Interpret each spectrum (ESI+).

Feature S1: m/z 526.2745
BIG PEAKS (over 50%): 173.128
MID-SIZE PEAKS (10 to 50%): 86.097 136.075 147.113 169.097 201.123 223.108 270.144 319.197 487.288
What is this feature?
Low-mass fragments fit 169.097 C8H13N2O2+, 147.113 C6H15N2O2+, 86.097 C5H12N+. Formula: undetermined. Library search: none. Retention time: 162 s.

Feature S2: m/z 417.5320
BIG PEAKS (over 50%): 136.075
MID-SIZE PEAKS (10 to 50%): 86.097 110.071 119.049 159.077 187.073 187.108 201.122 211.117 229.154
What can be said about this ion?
Low-mass fragments fit 86.097 C5H12N+. Formula: undetermined. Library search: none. Retention time: 163 s.

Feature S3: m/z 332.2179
BIG PEAKS (over 50%): 72.082 [C4H10N+] 86.097 [C5H12N+] 128.108 [C7H14NO+] 132.102 [C6H14NO2+] 173.127 [C8H17N2O2+] 233.150 [C10H21N2O4+ (loss of C5H9NO)]
MID-SIZE PEAKS (10 to 50%): 110.072 136.076 [C8H10NO+] 187.143 [C9H19N2O2+] 215.138 [C10H19N2O3+]
Identity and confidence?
Likely formula C15H29N3O5 ([M+H]+, ion C15H30N3O5+). (p = 0.98). Retention time: 164 s.
Candidates for C15H29N3O5 [M+H]+, with the chance of each: Val-Thr-Ile, CCC(C)C(NC(=O)C(NC(=O)C(N)C(C)C)C(C)O)C(=O)O 9% | Val-Thr-Leu, CC(C)CC(NC(=O)C(NC(=O)C(N)C(C)C)C(C)O)C(=O)O 4% | not listed 87%

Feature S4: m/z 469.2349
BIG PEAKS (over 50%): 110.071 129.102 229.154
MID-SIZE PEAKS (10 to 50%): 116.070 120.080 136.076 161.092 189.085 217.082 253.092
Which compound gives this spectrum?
Low-mass fragments fit 161.092 C6H13N2O3+, 129.102 C6H13N2O+, 116.070 C5H10NO2+, 110.071 C5H8N3+. Formula: undetermined. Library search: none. Retention time: 164 s.

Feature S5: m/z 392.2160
BIG PEAKS (over 50%): 110.071 [C5H8N3+] 279.133 [C14H19N2O4+] 345.138
MID-SIZE PEAKS (10 to 50%): 70.066 86.098 120.081 129.103 [C6H13N2O+] 136.076 [C8H10NO+] 167.081 [C8H11N2O2+] 269.160
Which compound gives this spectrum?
Best ion formula, uncertain: C20H30N3O5+. A better scan would help confirm this. (p = 0.73). Retention time: 165 s.

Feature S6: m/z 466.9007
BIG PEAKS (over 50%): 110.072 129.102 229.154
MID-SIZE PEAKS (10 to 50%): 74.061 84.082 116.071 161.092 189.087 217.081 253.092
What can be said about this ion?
Low-mass fragments fit 161.092 C6H13N2O3+, 129.102 C6H13N2O+, 116.071 C5H10NO2+. Formula: undetermined. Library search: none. Retention time: 166 s.

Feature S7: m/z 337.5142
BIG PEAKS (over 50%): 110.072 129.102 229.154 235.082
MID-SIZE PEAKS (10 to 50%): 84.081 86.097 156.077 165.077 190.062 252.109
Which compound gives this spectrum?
Low-mass fragments fit 129.102 C6H13N2O+, 84.081 C5H10N+. Formula: undetermined. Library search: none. Retention time: 166 s.

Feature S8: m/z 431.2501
BIG PEAKS (over 50%): 173.092 [C7H13N2O3+] 201.087 [C8H13N2O4+]
MID-SIZE PEAKS (10 to 50%): 86.097 [C5H12N+] 102.055 [C4H8NO2+] 110.071 [C5H8N3+] 129.103 [C6H13N2O+] 143.083 155.080 229.155 [C11H21N2O3+] 231.171 [C11H23N2O3+]
Which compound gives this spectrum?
Likely formula C19H34N4O7 ([M+H]+, ion C19H35N4O7+). A better scan would help confirm this. (p = 0.92). Retention time: 166 s.

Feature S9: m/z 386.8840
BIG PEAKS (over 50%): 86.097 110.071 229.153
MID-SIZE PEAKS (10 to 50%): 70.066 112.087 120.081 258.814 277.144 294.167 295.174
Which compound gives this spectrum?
Low-mass fragments fit 112.087 C5H10N3+, 110.071 C5H8N3+. Formula: undetermined. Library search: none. Retention time: 167 s.

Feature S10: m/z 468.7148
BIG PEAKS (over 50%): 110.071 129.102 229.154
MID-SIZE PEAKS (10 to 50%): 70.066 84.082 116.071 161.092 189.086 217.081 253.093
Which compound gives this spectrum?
Low-mass fragments fit 161.092 C6H13N2O3+, 116.071 C5H10NO2+. Formula: undetermined. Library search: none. Retention time: 168 s.

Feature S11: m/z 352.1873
BIG PEAKS (over 50%): 120.081 159.112 [C7H15N2O2+]
MID-SIZE PEAKS (10 to 50%): 72.082 121.085 136.076 [C8H10NO+] 166.086 [C9H12NO2+] 207.114 253.118 [C12H17N2O4+ (loss of C5H9NO)]
SMALL PEAKS (up to 10%): 86.097 110.070 [C5H8N3+]
Which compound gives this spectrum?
[M+H]+ of C17H25N3O5; a weak lead is Val-Ser-Phe, CC(C)C(N)C(=O)NC(CO)C(=O)NC(Cc1ccccc1)C(=O)O or something close to it. (p = 0.65). Retention time: 171 s.
Candidates for C17H25N3O5 [M+H]+, with the chance of each: Val-Ser-Phe, CC(C)C(N)C(=O)NC(CO)C(=O)NC(Cc1ccccc1)C(=O)O 65% | Ser-Val-Phe, CC(C)C(NC(=O)C(N)CO)C(=O)NC(Cc1ccccc1)C(=O)O 4% | not listed 31%

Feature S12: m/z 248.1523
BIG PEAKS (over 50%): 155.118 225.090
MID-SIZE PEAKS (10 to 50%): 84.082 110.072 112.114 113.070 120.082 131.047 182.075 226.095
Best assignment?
Low-mass fragments fit 155.118 C8H15N2O+, 113.070 C5H9N2O+. Formula: undetermined. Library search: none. Retention time: 171 s.

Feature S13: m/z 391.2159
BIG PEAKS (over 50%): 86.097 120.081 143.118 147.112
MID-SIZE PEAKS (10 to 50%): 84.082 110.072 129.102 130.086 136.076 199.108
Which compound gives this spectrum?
Low-mass fragments fit 143.118 C7H15N2O+. Formula: undetermined. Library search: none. Retention time: 171 s.

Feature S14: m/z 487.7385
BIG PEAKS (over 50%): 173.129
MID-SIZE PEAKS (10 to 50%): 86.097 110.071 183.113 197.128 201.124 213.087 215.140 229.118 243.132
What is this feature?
Low-mass fragments fit 173.129 C8H17N2O2+. Formula: undetermined. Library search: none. Retention time: 174 s.

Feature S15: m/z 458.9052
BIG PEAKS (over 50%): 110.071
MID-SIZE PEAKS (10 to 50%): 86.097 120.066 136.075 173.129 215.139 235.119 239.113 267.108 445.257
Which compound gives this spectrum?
Low-mass fragments fit 110.071 C5H8N3+, 86.097 C5H12N+. Formula: undetermined. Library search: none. Retention time: 175 s.

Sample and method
Sample origin: Mus musculus
Mass spectrometer: impact
Study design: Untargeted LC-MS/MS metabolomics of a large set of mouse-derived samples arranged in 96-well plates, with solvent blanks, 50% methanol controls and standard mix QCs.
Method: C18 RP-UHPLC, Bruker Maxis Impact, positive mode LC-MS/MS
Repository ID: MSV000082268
